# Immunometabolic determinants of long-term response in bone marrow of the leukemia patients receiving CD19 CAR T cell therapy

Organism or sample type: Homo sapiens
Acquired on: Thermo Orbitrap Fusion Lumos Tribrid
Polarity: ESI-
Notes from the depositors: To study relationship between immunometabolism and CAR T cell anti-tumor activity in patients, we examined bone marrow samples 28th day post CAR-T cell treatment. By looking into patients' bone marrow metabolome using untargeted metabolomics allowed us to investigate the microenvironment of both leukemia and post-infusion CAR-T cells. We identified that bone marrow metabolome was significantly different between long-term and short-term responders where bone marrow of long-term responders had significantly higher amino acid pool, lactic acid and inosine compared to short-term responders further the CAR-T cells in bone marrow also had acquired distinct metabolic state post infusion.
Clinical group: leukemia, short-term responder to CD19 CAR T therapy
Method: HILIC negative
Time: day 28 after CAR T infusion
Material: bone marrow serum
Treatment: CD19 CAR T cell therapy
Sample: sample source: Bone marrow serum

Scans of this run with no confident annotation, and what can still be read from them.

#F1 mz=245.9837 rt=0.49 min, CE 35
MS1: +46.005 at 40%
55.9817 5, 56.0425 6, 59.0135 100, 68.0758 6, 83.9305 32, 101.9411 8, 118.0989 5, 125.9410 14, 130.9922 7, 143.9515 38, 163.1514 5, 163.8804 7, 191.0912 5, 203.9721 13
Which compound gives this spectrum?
Reads as inorganic or metal-containing ion.

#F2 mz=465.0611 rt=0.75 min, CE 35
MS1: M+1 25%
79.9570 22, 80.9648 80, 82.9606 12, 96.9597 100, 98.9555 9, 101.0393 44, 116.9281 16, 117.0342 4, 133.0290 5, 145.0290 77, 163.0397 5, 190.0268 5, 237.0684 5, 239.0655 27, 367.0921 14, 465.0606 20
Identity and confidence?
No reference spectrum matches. Tentative formulas, best first: C19H17N2O10S- (79% of fragment height). Low-mass fragments fit 101.0393 C8H5-.

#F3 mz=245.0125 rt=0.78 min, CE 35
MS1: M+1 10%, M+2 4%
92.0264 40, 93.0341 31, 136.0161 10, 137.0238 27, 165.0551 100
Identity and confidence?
[M-H]- of C9H10O6S; a weak lead is ethyl 4-hydroxybenzoate sulfate, CCOC(=O)c1ccc(OS(=O)(=O)O)cc1 or something close to it. Class: Benzene and substituted derivatives.
Chance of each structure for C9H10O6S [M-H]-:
- ethyl 4-hydroxybenzoate sulfate, CCOC(=O)c1ccc(OS(=O)(=O)O)cc1 0.43
- not listed 0.57
Fragment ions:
- 92.0264 C6H4O-•
- 93.0341 C6H5O-
- 137.0238 C7H5O3-
- 165.0551 C9H9O3-

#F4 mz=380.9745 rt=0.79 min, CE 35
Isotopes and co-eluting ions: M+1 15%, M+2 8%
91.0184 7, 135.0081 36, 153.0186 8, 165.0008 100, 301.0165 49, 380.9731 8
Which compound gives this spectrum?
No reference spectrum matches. Tentative formulas, best first: C15H9O8S2- (90% of fragment height). If right, neutral C15H10O8S2, [M-H]-. If C15H9O8S2-: assigned ions: 301.0165 C15H9O5S-, 165.0008 C8H5O2S-, 153.0186 C7H5O4-. Precursor loses SO3 to 301.0165.

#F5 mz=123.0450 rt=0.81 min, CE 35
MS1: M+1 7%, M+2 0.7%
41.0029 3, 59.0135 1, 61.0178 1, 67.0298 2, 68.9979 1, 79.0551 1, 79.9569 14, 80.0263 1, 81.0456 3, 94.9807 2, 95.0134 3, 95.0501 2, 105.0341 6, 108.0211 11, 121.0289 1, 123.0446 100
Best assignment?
Likely formula C7H8O2 ([M-H]-, ion C7H7O2-).
Chance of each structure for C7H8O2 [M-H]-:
- 4-Methylcatechol, Cc1ccc(O)c(O)c1 0.07
- 3-methylcatechol, Cc1cccc(O)c1O 0.06
- Methylhydroquinone, Cc1cc(O)ccc1O 0.05
- not listed 0.82
Fragment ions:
- 41.0029 C2HO-
- 59.0135 C2H3O2-
- 68.9979 C3HO2-
- 79.0551 C6H7-
- 95.0134 C5H3O2-
- 95.0501 C6H7O-
- 105.0341 C7H5O-
- 108.0211 C6H4O2-•
- 123.0446 C7H7O2- (precursor)

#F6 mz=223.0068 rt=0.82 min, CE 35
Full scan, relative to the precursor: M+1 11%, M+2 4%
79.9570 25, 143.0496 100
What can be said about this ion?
Likely formula C10H8O4S ([M-H]-, ion C10H7O4S-). Class: Naphthalenes.
Chance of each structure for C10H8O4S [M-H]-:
- 1-Hydroxynaphthalene-4-sulfonic acid, O=S(=O)(O)c1ccc(O)c2ccccc12 0.27
- 2-naphthyl sulfate, O=S(=O)(O)Oc1ccc2ccccc2c1 0.07
- naphthalen-1-yl hydrogen sulfate, O=S(=O)(O)Oc1cccc2ccccc12 0.06
- 2-hydroxynaphthalene-1-sulfonic acid, O=S(=O)(O)c1c(O)ccc2ccccc12 0.04
- not listed 0.56
Fragment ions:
- 143.0496 C10H7O-

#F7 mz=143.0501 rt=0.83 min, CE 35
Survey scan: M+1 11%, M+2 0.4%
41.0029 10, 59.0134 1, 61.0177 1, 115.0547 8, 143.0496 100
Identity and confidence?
Likely formula C10H8O ([M-H]-, ion C10H7O-).
Chance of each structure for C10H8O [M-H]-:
- 1-Naphthol, Oc1cccc2ccccc12 0.34
- 2-Naphthalenol, Oc1ccc2ccccc2c1 0.04
- not listed 0.62
Fragment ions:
- 41.0029 C2HO-
- 115.0547 C9H7-
- 143.0496 C10H7O- (precursor)

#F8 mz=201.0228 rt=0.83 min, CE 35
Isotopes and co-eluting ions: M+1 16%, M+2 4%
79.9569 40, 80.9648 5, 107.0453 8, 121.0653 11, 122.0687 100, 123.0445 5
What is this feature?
Best ion formula, uncertain: C8H9O4S-. A better scan would help confirm this. Much of the strong signal is not assigned to this ion.

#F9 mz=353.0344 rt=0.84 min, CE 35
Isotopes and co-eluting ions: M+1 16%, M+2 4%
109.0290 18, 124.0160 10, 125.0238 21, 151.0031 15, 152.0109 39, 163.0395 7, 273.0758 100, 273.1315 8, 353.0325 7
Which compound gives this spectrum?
Best ion formula, uncertain: C15H13O8S-. Another ion of the same compound would help confirm this.
Fragment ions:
- 109.0290 C6H5O2-
- 124.0160 C6H4O3-•
- 125.0238 C6H5O3-
- 152.0109 C7H4O4-•
- 163.0395 C9H7O3-
- 273.0758 C15H13O5-
- 353.0325 C15H13O8S- (precursor)

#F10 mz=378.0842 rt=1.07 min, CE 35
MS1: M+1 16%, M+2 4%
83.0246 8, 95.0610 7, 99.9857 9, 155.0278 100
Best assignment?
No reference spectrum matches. Tentative formulas, best first: C16H14F2N5O2S- (100% of fragment height). If right, neutral C16H15F2N5O2S, [M-H]-. If C16H14F2N5O2S-: fragment formulas: 155.0278 C6H7N2OS-, 99.9857 C3H2NOS-, 95.0610 C5H7N2-, 83.0246 C3H3N2O-.

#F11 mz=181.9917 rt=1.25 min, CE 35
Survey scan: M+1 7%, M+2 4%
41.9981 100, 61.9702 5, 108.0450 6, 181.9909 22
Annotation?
[M-H]- of C7H5NO3S; best candidate, uncertain: Saccharin, O=C1NS(=O)(=O)c2ccccc21.
Chance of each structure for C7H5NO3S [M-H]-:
- Saccharin, O=C1NS(=O)(=O)c2ccccc21 0.69
- O=C1NS(=O)Oc2ccccc21 0.07
- not listed 0.24
Fragment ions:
- 41.9981 CNO-
- 181.9909 C7H4NO3S- (precursor)

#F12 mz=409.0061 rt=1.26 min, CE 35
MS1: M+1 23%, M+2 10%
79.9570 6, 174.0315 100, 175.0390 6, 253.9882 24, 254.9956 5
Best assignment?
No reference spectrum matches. Tentative formulas, best first: C17H13O8S2- (100% of fragment height).

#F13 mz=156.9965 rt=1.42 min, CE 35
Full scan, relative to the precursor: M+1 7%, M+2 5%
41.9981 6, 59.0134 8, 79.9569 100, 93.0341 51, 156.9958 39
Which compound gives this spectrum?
Likely Benzenesulfonic acid, O=S(=O)(O)c1ccccc1 (C6H6O3S, [M-H]-).
Chance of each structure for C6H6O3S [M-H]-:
- Benzenesulfonic acid, O=S(=O)(O)c1ccccc1 0.76
- not listed 0.24
Fragment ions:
- 59.0134 C2H3O2-
- 93.0341 C6H5O-
- 156.9958 C6H5O3S- (precursor)

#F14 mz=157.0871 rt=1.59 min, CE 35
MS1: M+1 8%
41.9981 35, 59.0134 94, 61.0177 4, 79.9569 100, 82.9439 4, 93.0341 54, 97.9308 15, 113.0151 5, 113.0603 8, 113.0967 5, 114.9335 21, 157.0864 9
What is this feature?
Likely formula C8H14O3 ([M-H]-, ion C8H13O3-).

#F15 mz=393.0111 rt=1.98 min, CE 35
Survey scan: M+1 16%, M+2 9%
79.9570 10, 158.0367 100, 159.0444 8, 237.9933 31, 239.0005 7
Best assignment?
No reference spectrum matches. Tentative formulas, best first: C17H13O7S2- (95% of fragment height).
